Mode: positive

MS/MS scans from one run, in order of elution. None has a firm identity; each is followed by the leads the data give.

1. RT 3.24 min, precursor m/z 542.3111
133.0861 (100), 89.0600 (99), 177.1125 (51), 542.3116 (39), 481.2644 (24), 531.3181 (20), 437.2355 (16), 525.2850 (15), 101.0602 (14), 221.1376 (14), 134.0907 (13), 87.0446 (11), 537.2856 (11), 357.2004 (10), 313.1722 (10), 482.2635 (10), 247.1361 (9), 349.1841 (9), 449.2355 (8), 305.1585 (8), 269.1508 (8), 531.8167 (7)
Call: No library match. No confident formula. Mass differences fit NH3 to 525.2850. By mass alone: 133.0861 C6H13O3+, 101.0602 C5H9O2+, 89.0600 C4H9O2+, 87.0446 C4H7O2+. Often a marker: 133.0861 (polyethylene glycol unit), 89.0600 (polyethylene glycol unit); isomers are possible.

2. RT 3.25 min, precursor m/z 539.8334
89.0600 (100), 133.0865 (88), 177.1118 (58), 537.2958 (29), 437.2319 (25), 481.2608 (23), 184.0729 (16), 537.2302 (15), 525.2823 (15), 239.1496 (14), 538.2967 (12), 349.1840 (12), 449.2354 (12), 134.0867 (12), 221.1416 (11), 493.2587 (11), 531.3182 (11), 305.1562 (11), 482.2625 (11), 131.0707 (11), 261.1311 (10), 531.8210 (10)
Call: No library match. No confident formula. By mass alone: 133.0865 C6H13O3+, 131.0707 C6H11O3+, 89.0600 C4H9O2+. Often a marker: 133.0865 (polyethylene glycol unit), 89.0600 (polyethylene glycol unit); isomers are possible.

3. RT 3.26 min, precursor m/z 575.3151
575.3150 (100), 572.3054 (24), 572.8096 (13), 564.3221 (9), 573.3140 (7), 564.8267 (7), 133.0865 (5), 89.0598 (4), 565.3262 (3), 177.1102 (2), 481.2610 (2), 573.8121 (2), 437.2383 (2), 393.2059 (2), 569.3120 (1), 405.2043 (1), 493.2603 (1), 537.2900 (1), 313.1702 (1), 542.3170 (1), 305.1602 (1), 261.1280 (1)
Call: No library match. No confident formula. By mass alone: 133.0865 C6H13O3+, 89.0598 C4H9O2+. Often a marker: 133.0865 (polyethylene glycol unit), 89.0598 (polyethylene glycol unit); isomers are possible.

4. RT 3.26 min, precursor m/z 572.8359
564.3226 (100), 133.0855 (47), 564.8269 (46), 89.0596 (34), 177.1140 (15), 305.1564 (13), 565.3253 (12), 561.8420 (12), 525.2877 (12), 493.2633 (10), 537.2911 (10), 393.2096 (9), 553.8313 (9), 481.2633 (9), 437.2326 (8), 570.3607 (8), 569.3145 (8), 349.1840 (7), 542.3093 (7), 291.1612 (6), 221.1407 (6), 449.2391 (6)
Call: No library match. No confident formula. By mass alone: 89.0596 C4H9O2+. Often a marker: 89.0596 (polyethylene glycol unit); isomers are possible.

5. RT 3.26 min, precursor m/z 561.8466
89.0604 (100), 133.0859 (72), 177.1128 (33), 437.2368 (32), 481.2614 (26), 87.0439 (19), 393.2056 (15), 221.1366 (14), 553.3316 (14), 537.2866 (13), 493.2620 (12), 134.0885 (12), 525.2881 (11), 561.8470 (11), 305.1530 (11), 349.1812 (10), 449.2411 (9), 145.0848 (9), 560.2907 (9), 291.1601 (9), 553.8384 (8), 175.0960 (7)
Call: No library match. No confident formula. By mass alone: 133.0859 C6H13O3+, 89.0604 C4H9O2+, 87.0439 C4H7O2+. Often a marker: 133.0859 (polyethylene glycol unit), 89.0604 (polyethylene glycol unit); isomers are possible.

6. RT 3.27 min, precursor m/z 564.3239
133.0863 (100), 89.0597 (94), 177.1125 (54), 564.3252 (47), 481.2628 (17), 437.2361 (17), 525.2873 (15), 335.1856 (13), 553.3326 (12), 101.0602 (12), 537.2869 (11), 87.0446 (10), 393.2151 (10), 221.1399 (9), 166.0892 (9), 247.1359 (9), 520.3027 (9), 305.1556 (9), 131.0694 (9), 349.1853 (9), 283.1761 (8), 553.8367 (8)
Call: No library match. No confident formula. By mass alone: 133.0863 C6H13O3+, 101.0602 C5H9O2+, 89.0597 C4H9O2+, 87.0446 C4H7O2+. Often a marker: 133.0863 (polyethylene glycol unit), 89.0597 (polyethylene glycol unit); isomers are possible.

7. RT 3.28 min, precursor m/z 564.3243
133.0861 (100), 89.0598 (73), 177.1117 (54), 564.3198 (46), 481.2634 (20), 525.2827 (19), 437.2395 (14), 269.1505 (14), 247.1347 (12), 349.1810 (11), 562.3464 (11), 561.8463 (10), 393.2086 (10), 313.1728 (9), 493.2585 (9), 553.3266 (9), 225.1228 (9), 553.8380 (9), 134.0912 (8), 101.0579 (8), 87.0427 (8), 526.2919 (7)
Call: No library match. No confident formula. By mass alone: 133.0861 C6H13O3+, 89.0598 C4H9O2+. Often a marker: 133.0861 (polyethylene glycol unit), 89.0598 (polyethylene glycol unit); isomers are possible.

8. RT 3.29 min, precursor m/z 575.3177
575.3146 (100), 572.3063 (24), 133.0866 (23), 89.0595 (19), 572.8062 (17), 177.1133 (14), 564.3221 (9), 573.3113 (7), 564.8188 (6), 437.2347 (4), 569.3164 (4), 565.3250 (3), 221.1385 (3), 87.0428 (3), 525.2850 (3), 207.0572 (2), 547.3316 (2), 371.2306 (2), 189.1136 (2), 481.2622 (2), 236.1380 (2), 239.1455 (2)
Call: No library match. No confident formula. By mass alone: 133.0866 C6H13O3+, 89.0595 C4H9O2+. Often a marker: 133.0866 (polyethylene glycol unit), 89.0595 (polyethylene glycol unit); isomers are possible.

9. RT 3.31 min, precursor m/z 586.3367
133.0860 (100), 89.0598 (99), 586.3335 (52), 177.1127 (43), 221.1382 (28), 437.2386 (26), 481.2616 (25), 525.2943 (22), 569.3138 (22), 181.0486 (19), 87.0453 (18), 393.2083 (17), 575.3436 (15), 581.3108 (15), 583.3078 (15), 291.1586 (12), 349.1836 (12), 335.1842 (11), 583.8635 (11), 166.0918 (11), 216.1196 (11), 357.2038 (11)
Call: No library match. No confident formula. By mass alone: 133.0860 C6H13O3+, 89.0598 C4H9O2+. Often a marker: 133.0860 (polyethylene glycol unit), 89.0598 (polyethylene glycol unit); isomers are possible.

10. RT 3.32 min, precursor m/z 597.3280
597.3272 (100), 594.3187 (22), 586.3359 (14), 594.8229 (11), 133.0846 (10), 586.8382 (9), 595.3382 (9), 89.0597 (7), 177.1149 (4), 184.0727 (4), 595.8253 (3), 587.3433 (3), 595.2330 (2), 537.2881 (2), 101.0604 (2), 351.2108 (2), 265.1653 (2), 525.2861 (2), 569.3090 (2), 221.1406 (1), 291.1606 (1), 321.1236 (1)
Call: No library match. No confident formula. By mass alone: 101.0604 C5H9O2+, 89.0597 C4H9O2+. Often a marker: 89.0597 (polyethylene glycol unit); isomers are possible.

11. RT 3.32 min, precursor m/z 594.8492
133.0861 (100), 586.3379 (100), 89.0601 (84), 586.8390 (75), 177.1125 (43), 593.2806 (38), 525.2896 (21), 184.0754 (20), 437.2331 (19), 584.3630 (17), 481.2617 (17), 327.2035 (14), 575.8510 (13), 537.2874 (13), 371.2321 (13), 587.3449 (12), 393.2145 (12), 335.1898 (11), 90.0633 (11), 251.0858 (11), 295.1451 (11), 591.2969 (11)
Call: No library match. No confident formula. By mass alone: 133.0861 C6H13O3+, 89.0601 C4H9O2+. Often a marker: 133.0861 (polyethylene glycol unit), 89.0601 (polyethylene glycol unit); isomers are possible.

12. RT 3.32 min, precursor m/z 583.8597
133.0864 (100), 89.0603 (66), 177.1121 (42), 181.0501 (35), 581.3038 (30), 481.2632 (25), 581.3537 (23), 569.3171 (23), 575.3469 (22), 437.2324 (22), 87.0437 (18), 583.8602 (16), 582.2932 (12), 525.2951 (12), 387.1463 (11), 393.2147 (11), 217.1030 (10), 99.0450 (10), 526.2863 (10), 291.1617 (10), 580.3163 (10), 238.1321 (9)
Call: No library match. No confident formula. By mass alone: 133.0864 C6H13O3+, 89.0603 C4H9O2+, 87.0437 C4H7O2+. Often a marker: 133.0864 (polyethylene glycol unit), 89.0603 (polyethylene glycol unit); isomers are possible.

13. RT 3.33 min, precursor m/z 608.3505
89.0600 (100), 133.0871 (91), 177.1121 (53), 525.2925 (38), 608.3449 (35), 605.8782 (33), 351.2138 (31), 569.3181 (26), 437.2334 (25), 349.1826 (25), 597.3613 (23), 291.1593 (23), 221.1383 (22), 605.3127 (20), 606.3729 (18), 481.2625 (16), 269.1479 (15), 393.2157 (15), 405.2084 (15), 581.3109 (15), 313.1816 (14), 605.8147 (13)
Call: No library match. No confident formula. By mass alone: 89.0600 C4H9O2+. Often a marker: 89.0600 (polyethylene glycol unit); isomers are possible.

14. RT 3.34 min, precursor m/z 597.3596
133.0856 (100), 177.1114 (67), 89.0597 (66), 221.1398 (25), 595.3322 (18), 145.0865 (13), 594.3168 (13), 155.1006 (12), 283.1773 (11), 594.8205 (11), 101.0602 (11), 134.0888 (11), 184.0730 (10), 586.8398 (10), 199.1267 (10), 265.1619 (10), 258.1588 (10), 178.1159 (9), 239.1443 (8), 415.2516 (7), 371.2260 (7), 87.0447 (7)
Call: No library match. No confident formula. By mass alone: 145.0865 C7H13O3+, 101.0602 C5H9O2+, 89.0597 C4H9O2+, 87.0447 C4H7O2+. Often a marker: 89.0597 (polyethylene glycol unit); isomers are possible.

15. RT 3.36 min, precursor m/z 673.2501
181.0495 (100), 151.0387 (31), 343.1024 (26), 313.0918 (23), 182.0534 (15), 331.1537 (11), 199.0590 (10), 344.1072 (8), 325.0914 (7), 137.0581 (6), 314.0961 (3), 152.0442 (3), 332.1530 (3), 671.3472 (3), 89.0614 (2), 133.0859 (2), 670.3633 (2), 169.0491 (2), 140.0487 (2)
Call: Ion formula probably C34H41O14+. Likely class: Tannins. (p = 0.88).
Annotated peaks: m/z 151.0387 C8H7O3+; m/z 181.0495 C9H9O4+; m/z 313.0918 C14H17O8+; m/z 325.0914 C15H17O8+; m/z 331.1537 C19H23O5+; m/z 343.1024 C15H19O9+

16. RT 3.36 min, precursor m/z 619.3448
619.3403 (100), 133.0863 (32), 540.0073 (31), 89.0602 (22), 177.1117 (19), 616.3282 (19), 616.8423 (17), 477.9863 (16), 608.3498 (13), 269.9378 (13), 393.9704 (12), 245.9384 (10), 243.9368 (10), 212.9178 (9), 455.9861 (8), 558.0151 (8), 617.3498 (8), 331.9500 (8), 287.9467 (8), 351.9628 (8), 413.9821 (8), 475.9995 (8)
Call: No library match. No confident formula. By mass alone: 133.0863 C6H13O3+, 89.0602 C4H9O2+. Often a marker: 133.0863 (polyethylene glycol unit), 89.0602 (polyethylene glycol unit); isomers are possible.

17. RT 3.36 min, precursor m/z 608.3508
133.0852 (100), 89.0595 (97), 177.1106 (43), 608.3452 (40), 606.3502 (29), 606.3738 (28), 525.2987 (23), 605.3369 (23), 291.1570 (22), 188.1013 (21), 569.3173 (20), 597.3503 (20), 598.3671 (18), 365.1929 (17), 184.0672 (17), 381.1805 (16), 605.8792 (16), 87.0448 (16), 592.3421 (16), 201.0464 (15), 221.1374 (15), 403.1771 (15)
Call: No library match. No confident formula. By mass alone: 89.0595 C4H9O2+, 87.0448 C4H7O2+. Often a marker: 89.0595 (polyethylene glycol unit); isomers are possible.

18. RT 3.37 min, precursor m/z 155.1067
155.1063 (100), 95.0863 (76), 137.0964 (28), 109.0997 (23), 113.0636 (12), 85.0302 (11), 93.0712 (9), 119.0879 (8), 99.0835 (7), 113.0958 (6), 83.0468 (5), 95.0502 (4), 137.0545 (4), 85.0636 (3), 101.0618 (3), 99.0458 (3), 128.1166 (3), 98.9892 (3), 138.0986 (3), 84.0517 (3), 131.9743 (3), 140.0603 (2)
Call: Ion C9H15O2+, likely [M+H]+ of C9H14O2; structure open. Likely class: Lactones. A better scan would help confirm this. (p = 0.92).
Annotated peaks: m/z 95.0863 C7H11+; m/z 113.0958 C7H13O+; m/z 137.0964 C9H13O+; m/z 155.1063 precursor
Ranked candidates for C9H14O2 [M+H]+: Octahydrocoumarin, trans-(-)-, O=C1CCC2CCCCC2O1 0.30; 5-pent-1-enyloxolan-2-one, CCCC=CC1CCC(=O)O1 0.16; 5-(3-methylbut-1-enyl)oxolan-2-one, CC(C)C=CC1CCC(=O)O1 0.04; 5-(2,2-dimethylcyclopropyl)oxolan-2-one, CC1(C)CC1C1CCC(=O)O1 0.03; not listed 0.47

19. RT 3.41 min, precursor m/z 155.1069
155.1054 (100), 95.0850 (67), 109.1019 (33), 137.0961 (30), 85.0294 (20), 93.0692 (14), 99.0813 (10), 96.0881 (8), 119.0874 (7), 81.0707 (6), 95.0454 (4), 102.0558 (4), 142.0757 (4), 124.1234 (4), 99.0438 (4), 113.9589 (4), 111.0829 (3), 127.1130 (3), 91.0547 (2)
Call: Ion C9H15O2+, likely [M+H]+ of C9H14O2; structure open. A better scan would help confirm this. (p = 0.93).
Annotated peaks: m/z 81.0707 C6H9+; m/z 93.0692 C7H9+; m/z 95.0850 C7H11+; m/z 99.0438 C5H7O2+; m/z 99.0813 C6H11O+; m/z 109.1019 C8H13+; m/z 137.0961 C9H13O+; m/z 155.1054 precursor

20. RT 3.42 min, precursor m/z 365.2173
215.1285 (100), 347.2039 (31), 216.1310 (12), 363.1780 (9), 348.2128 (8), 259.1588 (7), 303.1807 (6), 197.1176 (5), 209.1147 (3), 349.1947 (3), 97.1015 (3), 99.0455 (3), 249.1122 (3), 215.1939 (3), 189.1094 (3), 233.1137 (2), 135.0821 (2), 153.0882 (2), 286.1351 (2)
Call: Ion formula probably C17H33O8+. Another ion of the same compound would help confirm this. (p = 0.53).
Annotated peaks: m/z 197.1176 C11H17O3+; m/z 215.1285 C11H19O4+; m/z 303.1807 C15H27O6+

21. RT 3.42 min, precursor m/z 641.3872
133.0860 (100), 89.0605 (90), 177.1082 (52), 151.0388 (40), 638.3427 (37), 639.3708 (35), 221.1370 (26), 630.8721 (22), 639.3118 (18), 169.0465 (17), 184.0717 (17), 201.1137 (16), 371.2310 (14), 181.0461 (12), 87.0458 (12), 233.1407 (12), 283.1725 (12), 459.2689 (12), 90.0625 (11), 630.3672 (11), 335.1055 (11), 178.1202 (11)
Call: Ion formula probably C34H57O11+. A better scan would help confirm this.

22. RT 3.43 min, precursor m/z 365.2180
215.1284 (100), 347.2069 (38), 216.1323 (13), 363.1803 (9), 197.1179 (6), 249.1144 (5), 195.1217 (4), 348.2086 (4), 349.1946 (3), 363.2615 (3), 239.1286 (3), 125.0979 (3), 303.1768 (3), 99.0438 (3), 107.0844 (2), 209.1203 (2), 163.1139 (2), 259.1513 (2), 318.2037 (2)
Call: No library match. Ranked ion formulas (unconfirmed): C17H33O8+ (43% of fragment height); C18H29N4O4+ (61% of fragment height). Top candidate: [M+H]+ of C17H32O8. If C17H33O8+: fragment formulas: 347.2069 C17H31O7+, 215.1284 C11H19O4+, 197.1179 C11H17O3+. Mass differences fit H2O to 347.2069.
